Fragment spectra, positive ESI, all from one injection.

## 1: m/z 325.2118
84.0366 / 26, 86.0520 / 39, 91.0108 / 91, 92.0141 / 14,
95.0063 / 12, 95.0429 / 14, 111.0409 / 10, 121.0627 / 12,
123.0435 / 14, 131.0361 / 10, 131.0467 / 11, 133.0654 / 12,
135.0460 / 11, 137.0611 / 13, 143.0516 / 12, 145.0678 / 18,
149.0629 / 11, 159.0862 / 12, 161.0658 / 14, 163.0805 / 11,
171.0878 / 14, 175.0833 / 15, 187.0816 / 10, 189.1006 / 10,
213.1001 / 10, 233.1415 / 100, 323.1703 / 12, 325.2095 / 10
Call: Unassigned. Retention time: 2.7 min.

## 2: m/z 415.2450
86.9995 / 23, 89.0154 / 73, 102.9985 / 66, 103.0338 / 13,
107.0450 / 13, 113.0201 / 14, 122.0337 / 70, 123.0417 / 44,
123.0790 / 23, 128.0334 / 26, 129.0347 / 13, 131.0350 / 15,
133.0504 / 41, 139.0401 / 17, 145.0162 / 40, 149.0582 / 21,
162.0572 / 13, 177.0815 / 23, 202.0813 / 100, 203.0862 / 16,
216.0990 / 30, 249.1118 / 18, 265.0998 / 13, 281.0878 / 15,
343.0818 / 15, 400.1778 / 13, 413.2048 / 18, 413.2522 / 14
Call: By mass alone: 133.0504 C6H5N4+. Retention time: 2.4 min.

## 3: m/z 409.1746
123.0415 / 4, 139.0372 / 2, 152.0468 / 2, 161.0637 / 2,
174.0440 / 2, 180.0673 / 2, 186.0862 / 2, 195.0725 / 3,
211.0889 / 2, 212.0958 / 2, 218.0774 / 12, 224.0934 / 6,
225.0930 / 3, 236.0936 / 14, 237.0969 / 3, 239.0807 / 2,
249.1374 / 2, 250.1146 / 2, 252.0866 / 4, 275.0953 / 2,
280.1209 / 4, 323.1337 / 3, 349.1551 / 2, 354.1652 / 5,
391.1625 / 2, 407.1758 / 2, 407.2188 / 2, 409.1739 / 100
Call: Mass differences fit H2O to 391.1625. Retention time: 0.9 min.

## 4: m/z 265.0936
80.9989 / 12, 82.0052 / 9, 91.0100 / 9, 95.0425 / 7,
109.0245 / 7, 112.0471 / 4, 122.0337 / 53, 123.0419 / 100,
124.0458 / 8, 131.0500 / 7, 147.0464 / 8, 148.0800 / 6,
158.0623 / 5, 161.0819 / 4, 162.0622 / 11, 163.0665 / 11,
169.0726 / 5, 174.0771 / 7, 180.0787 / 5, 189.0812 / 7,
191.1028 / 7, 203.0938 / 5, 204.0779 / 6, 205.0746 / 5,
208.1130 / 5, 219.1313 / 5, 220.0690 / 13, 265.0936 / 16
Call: Best ion formula, uncertain: C11H13N4O4+. Retention time: 2.0 min.

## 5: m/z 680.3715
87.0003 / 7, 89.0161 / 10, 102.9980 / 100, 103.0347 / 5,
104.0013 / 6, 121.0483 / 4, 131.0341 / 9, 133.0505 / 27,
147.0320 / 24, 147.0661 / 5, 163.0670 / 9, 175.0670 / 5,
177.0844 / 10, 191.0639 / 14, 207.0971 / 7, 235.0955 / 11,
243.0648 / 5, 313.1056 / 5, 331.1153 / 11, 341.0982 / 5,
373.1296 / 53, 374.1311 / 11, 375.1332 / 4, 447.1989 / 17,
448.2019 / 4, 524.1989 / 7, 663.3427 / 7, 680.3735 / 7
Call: By mass alone: 147.0661 C7H7N4+, 133.0505 C6H5N4+, 131.0341 C5H7O4+. Retention time: 2.5 min.

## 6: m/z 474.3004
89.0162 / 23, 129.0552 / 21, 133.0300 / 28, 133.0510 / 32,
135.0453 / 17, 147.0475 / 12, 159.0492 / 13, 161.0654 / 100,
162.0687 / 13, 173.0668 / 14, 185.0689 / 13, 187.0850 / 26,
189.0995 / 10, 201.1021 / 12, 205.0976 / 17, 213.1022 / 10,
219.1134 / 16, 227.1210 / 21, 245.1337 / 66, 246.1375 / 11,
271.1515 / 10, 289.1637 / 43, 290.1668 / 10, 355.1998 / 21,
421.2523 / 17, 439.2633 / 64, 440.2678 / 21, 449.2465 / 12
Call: Mass differences fit H2O + NH3 to 439.2633. By mass alone: 133.0510 C6H5N4+. Retention time: 2.8 min.

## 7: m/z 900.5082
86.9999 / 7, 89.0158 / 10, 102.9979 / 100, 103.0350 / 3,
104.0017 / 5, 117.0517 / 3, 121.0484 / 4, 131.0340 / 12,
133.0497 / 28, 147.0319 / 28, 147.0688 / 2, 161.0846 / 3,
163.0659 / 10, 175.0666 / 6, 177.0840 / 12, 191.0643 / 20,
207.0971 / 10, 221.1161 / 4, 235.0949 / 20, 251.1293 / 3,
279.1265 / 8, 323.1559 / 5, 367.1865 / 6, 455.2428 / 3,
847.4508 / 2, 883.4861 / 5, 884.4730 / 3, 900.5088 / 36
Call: By mass alone: 133.0497 C5H9O4+, 131.0340 C5H7O4+. Retention time: 2.6 min.

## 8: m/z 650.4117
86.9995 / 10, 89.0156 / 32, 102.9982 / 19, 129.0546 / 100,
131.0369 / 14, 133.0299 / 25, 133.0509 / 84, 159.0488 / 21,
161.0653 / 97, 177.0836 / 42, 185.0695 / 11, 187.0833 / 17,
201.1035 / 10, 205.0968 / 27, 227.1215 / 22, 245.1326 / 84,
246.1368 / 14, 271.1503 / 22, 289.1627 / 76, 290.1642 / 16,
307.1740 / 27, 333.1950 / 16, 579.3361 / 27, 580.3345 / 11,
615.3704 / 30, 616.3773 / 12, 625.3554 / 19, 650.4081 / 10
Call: By mass alone: 133.0509 C6H5N4+, 129.0546 C6H9O3+. Retention time: 2.9 min.

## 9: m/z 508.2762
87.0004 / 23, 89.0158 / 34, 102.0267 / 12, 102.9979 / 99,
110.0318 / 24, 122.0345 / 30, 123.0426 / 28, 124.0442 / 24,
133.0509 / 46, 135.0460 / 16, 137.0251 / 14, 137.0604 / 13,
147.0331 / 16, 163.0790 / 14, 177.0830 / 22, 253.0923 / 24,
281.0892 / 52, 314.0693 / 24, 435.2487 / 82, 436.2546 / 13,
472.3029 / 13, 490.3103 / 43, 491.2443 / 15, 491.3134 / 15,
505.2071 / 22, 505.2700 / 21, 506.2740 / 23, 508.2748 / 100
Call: By mass alone: 133.0509 C6H5N4+, 122.0345 C5H4N3O+. Retention time: 2.6 min.

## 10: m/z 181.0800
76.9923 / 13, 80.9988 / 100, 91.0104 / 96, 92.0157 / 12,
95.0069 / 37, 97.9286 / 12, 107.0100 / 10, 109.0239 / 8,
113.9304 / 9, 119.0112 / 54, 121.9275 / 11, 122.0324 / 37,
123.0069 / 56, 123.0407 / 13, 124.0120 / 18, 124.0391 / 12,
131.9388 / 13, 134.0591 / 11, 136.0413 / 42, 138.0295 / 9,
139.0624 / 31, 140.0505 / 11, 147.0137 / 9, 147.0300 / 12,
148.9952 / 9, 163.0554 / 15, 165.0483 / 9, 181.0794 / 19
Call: No confident match or formula. Retention time: 0.4 min.

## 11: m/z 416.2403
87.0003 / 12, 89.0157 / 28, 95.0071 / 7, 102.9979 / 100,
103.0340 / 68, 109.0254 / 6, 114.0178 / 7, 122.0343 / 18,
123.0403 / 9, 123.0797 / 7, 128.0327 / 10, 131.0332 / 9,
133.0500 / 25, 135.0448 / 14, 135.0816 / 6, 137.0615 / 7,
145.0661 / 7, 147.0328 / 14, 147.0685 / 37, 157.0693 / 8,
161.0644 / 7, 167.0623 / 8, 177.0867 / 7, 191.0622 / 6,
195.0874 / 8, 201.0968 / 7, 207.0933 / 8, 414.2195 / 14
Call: No annotation. Retention time: 2.5 min.

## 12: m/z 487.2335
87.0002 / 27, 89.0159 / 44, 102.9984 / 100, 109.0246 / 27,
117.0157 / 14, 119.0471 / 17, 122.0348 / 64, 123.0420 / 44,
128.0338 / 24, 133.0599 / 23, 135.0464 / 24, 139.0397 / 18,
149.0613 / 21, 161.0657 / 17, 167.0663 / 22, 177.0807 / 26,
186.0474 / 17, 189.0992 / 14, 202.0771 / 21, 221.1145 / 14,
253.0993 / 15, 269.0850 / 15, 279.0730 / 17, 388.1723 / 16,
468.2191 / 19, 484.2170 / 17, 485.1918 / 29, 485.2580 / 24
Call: By mass alone: 128.0338 C5H6NO3+, 122.0348 C5H4N3O+. Retention time: 2.4 min.

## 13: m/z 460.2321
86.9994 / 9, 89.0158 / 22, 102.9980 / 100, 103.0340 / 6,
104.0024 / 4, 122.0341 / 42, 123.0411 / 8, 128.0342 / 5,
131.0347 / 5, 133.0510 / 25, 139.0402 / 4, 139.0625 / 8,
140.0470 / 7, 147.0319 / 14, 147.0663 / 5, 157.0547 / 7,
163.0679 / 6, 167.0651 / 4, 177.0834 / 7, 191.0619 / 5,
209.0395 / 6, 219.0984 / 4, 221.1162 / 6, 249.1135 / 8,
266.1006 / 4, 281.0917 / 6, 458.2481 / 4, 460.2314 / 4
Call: By mass alone: 147.0663 C7H7N4+, 133.0510 C6H5N4+, 128.0342 C5H6NO3+. Retention time: 2.4 min.

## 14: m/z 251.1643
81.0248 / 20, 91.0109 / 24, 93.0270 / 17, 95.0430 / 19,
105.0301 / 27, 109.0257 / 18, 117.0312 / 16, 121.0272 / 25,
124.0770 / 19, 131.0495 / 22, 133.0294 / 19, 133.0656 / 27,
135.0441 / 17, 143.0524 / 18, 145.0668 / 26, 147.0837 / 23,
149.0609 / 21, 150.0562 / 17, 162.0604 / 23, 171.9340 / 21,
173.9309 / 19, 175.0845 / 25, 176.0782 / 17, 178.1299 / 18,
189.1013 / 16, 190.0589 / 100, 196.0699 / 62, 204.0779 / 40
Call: Best ion formula, uncertain: C15H23O3+. This scan alone may not settle the call. Much of the strong signal is not assigned to this ion. Retention time: 2.5 min.

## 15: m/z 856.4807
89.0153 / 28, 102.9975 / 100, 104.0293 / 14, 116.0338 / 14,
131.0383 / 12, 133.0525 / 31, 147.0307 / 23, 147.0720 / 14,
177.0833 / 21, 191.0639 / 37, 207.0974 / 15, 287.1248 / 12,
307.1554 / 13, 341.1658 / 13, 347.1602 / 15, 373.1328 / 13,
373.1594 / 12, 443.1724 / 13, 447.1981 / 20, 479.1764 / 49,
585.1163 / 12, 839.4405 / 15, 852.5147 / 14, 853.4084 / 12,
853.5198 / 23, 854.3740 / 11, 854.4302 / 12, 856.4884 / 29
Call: By mass alone: 116.0338 C4H6NO3+. Retention time: 2.6 min.

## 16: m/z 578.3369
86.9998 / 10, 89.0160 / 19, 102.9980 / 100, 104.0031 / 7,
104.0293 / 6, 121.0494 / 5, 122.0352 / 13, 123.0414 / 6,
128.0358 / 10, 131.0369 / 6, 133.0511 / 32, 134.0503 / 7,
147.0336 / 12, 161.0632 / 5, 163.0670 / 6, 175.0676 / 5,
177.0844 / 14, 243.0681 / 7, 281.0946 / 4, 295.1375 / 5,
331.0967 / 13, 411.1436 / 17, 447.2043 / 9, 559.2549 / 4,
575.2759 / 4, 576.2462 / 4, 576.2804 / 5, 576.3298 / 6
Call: By mass alone: 133.0511 C6H5N4+, 122.0352 C5H4N3O+. Retention time: 2.5 min.

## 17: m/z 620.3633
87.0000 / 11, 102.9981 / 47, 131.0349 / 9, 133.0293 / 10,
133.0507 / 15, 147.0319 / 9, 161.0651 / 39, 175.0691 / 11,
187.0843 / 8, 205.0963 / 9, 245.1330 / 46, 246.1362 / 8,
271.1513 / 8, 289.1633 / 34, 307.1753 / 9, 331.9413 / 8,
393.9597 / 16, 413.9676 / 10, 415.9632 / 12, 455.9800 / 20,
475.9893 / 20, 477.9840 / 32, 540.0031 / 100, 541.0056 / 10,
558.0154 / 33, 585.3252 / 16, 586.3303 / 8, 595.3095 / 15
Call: Mass differences fit H2O + NH3 to 585.3252. By mass alone: 133.0507 C6H5N4+. Retention time: 2.9 min.

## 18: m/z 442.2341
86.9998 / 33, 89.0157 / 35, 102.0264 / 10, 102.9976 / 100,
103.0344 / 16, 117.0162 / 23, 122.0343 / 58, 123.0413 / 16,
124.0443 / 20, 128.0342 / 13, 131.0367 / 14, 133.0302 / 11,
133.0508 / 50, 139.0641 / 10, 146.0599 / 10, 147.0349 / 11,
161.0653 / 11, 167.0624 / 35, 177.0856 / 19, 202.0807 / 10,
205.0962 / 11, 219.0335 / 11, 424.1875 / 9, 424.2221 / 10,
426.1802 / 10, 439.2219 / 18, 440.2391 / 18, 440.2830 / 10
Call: Mass differences fit H2O to 424.2221. By mass alone: 133.0508 C6H5N4+, 128.0342 C5H6NO3+. Retention time: 2.6 min.

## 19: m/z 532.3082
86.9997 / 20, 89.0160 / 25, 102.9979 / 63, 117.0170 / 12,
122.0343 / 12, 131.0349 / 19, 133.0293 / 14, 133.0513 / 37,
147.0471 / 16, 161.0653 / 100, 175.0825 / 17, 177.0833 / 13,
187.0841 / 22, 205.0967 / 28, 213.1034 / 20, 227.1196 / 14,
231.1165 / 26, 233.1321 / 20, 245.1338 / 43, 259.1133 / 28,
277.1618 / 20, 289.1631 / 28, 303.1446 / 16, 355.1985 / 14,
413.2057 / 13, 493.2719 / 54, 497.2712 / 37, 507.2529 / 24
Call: Mass differences fit H2O + NH3 to 497.2712. By mass alone: 133.0513 C6H5N4+, 122.0343 C5H4N3O+. Retention time: 2.8 min.

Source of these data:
Organism: Pseudo-nitzschia multistriata
Acquired on: impact HD
Material: culture supernatant (exometabolome)
Extract: methanol; C18 solid phase extraction
Dataset: Pseudo-nitzschia multistriata
Accession: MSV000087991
